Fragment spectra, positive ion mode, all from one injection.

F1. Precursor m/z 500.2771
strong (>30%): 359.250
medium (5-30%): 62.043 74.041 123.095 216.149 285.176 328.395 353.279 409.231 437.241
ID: Unassigned. RT = 14.2 min

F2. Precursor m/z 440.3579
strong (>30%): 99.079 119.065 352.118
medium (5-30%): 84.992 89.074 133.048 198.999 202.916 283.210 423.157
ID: Composition C22H50NO7+; not identified further. A better scan would help confirm this. Some main peaks are unassigned, so the spectrum may be mixed. RT = 14.2 min

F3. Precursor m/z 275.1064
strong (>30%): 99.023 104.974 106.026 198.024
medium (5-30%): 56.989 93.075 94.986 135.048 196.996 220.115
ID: Composition C19H15O2+; not identified further. A better scan would help confirm this. Some main peaks are unassigned, so the spectrum may be mixed. RT = 14.2 min

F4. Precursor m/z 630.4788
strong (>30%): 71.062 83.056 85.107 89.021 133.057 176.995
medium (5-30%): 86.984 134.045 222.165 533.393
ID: Composition C31H68NO11+; not identified further. A better scan would help confirm this. Some main peaks are unassigned, so the spectrum may be mixed. RT = 14.2 min

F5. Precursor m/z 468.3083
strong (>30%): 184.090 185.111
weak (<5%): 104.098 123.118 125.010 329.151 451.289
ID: Composition C22H47NO7P+; not identified further. A better scan would help confirm this. RT = 14.3 min

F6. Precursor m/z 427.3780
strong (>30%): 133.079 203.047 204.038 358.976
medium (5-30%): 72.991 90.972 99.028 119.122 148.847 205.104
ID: Tentative composition C26H51O4+. A better scan would help confirm this. Some main peaks are unassigned, so the spectrum may be mixed. RT = 14.3 min

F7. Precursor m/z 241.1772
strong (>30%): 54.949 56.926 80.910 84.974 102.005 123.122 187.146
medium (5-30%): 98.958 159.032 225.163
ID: Losses from the precursor: 3 H2O to 187.146. RT = 14.3 min

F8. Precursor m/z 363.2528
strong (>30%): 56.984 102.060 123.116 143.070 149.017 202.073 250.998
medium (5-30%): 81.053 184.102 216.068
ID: Tentative composition C22H35O4+. Some main peaks are unassigned, so the spectrum may be mixed. RT = 14.3 min

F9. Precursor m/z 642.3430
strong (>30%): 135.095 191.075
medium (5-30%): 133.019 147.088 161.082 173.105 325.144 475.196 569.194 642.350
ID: Composition C39H48NO7+; not identified further. A better scan would help confirm this. Some main peaks are unassigned, so the spectrum may be mixed. RT = 14.3 min

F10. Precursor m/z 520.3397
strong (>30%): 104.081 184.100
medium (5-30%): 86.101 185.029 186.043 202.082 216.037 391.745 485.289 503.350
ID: Tentative composition C26H51NO7P+. A better scan would help confirm this. Some main peaks are unassigned, so the spectrum may be mixed. RT = 14.3 min

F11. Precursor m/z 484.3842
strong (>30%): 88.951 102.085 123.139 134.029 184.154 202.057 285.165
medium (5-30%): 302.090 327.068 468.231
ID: Composition C24H54NO8+; not identified further. A better scan would help confirm this. Some main peaks are unassigned, so the spectrum may be mixed. RT = 14.3 min

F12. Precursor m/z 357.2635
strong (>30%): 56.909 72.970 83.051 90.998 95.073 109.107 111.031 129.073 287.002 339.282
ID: No confident match or formula. RT = 14.3 min

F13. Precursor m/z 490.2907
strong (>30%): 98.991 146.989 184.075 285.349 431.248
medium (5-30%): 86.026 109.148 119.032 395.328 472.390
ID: Tentative composition C22H46NNaO7P+. A better scan would help confirm this. RT = 14.3 min

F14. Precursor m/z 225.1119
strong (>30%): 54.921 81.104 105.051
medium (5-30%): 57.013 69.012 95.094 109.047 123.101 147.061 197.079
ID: Composition C12H17O4+; not identified further. A better scan would help confirm this. RT = 14.3 min

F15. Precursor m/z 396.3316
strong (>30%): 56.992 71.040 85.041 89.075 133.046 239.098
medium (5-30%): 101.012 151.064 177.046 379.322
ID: Composition C20H46NO6+; not identified further. A better scan would help confirm this. Some main peaks are unassigned, so the spectrum may be mixed. RT = 14.3 min

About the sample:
Sample origin: Homo sapiens
Mass spectrometer: Orbitrap Eclipse
This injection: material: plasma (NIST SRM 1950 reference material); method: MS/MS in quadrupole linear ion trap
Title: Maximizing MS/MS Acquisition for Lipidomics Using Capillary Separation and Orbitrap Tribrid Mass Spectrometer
